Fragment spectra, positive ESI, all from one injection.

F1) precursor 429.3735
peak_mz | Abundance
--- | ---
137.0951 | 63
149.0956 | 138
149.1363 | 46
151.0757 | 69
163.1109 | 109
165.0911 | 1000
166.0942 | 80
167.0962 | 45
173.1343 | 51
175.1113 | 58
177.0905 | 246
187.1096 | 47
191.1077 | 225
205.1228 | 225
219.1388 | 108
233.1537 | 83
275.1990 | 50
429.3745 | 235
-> Ion C29H49O2+, likely [M+H]+ of C29H48O2; structure open. Retention 631 s.
Assigned peaks: 429.3745 C29H49O2+ (precursor) | 233.1537 C15H21O2+ | 219.1388 C14H19O2+ | 205.1228 C13H17O2+ | 191.1077 C12H15O2+ | 177.0905 C11H13O2+ | 175.1113 C12H15O+ | 165.0911 C10H13O2+ | 151.0757 C9H11O2+ | 149.0956 C10H13O+
Structure candidates for C29H48O2 [M+H]+, most likely first: C=C(C)CCCC(C)CCCC(C)CCCC1(C)CCc2c(C)c(O)c(C)c(C)c2O1 30% | C=C(C)C(CCC(C)CCCC(C)C)CCC1(C)CCc2c(C)c(O)c(C)c(C)c2O1 3% | other 67%

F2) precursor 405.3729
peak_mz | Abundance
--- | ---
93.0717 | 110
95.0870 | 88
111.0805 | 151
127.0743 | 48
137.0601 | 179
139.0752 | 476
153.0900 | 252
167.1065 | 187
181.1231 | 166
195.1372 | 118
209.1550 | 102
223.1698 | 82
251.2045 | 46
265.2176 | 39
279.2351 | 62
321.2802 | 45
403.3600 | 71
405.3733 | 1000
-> Fragments with one fitting formula: 137.0601 C8H9O2+, 111.0805 C7H11O+. Retention 646 s.

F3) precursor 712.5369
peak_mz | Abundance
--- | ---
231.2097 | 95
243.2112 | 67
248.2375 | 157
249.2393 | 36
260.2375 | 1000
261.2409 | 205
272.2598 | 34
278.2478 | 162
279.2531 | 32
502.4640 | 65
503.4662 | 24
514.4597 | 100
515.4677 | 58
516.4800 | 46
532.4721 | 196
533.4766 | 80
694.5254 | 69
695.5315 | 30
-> A weak lead: HexCer 34:3;O3, C40H73NO9, [M+H]+. Retention 574 s.
Assigned peaks: 694.5254 C40H72NO8+ | 532.4721 C34H62NO3+ | 516.4800 C34H62NO2+ | 515.4677 C31H63O5+ | 502.4640 C33H60NO2+ | 278.2478 C18H32NO+ | 260.2375 C18H30N+ | 248.2375 C17H30N+ | 243.2112 C18H27+

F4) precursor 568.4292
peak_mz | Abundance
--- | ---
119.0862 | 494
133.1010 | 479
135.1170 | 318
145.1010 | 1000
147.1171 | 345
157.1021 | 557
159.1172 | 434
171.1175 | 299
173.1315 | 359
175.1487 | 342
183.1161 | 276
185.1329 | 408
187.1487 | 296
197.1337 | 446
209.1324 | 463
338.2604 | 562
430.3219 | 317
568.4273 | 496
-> Fragments with one fitting formula: 171.1175 C13H15+, 159.1172 C12H15+, 147.1171 C11H15+, 145.1010 C11H13+, 135.1170 C10H15+, 133.1010 C10H13+, 119.0862 C9H11+. Retention 579 s.

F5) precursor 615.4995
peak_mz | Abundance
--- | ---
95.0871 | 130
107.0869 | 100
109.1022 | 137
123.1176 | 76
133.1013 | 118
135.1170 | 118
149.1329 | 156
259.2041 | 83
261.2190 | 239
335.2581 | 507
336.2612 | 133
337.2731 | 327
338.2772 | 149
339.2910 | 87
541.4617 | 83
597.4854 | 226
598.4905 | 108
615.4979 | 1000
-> Best ion formula, uncertain: C39H67O5+. This spectrum alone may not be enough to confirm it. Retention 593 s.

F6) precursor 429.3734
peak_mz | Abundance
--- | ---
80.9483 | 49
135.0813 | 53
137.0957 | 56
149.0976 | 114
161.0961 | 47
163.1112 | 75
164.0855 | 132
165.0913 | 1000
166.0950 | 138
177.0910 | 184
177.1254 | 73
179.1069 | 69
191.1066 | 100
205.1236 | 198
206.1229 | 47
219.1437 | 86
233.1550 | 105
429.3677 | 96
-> Ion C29H49O2+, likely [M+H]+ of C29H48O2; structure open. Likely class: Prenol lipids. Retention 665 s.
Assigned peaks: 205.1236 C13H17O2+ | 191.1066 C12H15O2+ | 179.1069 C11H15O2+ | 177.0910 C11H13O2+ | 165.0913 C10H13O2+ | 163.1112 C11H15O+ | 161.0961 C11H13O+ | 137.0957 C9H13O+ | 135.0813 C9H11O+
Structure candidates for C29H48O2 [M+H]+, most likely first: Cc1c(C)c2c(c(C)c1O)CCC(C)(C=CCC(C)CCCC(C)CCCC(C)C)O2 19% | Cc1c(C)c2c(c(C)c1O)CCC(C)(CCCC(C)CCCC(C)CCC1CC1C)O2 5% | C=C(C)C(CCC(C)CCCC(C)C)CCC1(C)CCc2c(C)c(O)c(C)c(C)c2O1 4% | CCCCCCCCCCCCCC=CCC1(C)CCc2c(C)c(O)c(C)c(C)c2O1 3% | other 69%

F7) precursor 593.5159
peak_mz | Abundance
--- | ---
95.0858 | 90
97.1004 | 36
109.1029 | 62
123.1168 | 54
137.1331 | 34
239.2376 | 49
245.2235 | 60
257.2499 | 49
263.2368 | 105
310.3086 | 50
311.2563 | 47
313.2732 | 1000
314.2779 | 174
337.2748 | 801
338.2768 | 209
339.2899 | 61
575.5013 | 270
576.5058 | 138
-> The ion is C37H69O5+. Retention 634 s.

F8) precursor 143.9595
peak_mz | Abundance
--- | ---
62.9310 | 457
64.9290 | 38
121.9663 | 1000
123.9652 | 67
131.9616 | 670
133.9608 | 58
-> Reads as inorganic or metal-containing ion. Retention 667 s.

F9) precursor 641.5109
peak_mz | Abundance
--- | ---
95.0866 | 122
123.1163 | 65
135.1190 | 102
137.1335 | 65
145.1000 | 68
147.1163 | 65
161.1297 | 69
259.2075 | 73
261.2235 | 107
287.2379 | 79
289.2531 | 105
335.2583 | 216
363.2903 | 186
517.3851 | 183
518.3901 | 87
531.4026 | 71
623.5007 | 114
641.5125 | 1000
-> Losses from the precursor: H2O to 623.5007. Tentative formulas, best first: C36H69N2O7+, score 0.83. The first would be C36H68N2O7 as [M+H]+. Under C36H69N2O7+: main product ions: 623.5007 C36H67N2O6+, 531.4026 C28H55N2O7+, 517.3851 C27H53N2O7+, 363.2903 C23H39O3+, 335.2583 C21H35O3+, 289.2531 C20H33O+, 287.2379 C20H31O+, 161.1297 C7H17N2O2+, 147.1163 C11H15+, 137.1335 C10H17+, 123.1163 C9H15+, 95.0866 C7H11+. Retention 600 s.

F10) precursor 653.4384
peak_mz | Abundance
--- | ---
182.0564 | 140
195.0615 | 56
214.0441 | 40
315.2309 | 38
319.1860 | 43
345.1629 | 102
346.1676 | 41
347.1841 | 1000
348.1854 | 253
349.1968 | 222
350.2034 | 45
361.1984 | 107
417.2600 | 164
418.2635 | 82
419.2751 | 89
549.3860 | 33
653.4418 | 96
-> Best ion formula, uncertain: C38H62NaO7+. This ion alone may not settle the call. Retention 582 s.
Assigned peaks: 653.4418 C38H62NaO7+ (precursor) | 361.1984 C19H30NaO5+ | 349.1968 C27H25+ | 347.1841 C18H28NaO5+

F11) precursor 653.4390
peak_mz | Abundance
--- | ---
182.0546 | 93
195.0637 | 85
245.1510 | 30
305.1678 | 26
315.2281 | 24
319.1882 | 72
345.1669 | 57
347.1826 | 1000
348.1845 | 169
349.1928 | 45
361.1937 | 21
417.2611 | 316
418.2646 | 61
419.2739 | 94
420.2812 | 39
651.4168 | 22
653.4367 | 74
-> Best ion formula, uncertain: C38H62NaO7+. This ion alone may not settle the call. Retention 586 s.
Assigned peaks: 653.4367 C38H62NaO7+ (precursor) | 417.2611 C23H38NaO5+ | 347.1826 C18H28NaO5+ | 345.1669 C18H26NaO5+ | 319.1882 C17H28NaO4+ | 195.0637 C8H12NaO4+

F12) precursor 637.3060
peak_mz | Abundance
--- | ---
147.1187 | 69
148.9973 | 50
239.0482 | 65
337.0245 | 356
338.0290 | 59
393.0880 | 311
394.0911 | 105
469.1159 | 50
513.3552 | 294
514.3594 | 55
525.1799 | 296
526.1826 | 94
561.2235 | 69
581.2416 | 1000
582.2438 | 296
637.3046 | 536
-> Best ion formula, uncertain: C33H51O8P2+. Retention 528 s.

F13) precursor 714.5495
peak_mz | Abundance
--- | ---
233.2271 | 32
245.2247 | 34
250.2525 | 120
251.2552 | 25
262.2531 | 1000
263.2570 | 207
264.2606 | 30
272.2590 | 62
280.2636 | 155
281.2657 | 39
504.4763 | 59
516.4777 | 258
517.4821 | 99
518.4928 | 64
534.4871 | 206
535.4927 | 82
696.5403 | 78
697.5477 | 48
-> A weak lead: HexCer 34:2;O3, C40H75NO9, [M+H]+. Retention 593 s.
Assigned peaks: 696.5403 C40H74NO8+ | 518.4928 C34H64NO2+ | 516.4777 C34H62NO2+ | 280.2636 C18H34NO+ | 272.2590 C16H34NO2+ | 262.2531 C18H32N+ | 250.2525 C17H32N+

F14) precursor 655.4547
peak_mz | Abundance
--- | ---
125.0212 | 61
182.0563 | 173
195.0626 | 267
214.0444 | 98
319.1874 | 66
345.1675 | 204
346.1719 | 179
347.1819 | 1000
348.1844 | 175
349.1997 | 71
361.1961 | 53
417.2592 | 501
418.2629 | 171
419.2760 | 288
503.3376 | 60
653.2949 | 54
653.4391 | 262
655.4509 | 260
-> Best ion formula, uncertain: C38H64NaO7+. This ion alone may not settle the call. Retention 571 s.

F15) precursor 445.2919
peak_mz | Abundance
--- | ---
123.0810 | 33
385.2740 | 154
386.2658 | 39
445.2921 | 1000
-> Ion C25H42NaO5+, likely [M+Na]+ of C25H42O5; structure open. A better scan would help confirm this. Retention 551 s.
Assigned peaks: 445.2921 C25H42NaO5+ (precursor) | 385.2740 C25H37O3+ | 123.0810 C8H11O+

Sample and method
Source given for the study: food metagenome
MS platform: maXis
Study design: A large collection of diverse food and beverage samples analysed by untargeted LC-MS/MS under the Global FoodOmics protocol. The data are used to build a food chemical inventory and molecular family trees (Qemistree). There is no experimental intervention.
This injection: material: organic avocado from mexico, peel of avocado, from whole foods la jolla; method: dilution 1x
Study: GFOP - subsets - Qemistree
Tags: food, global foodomics
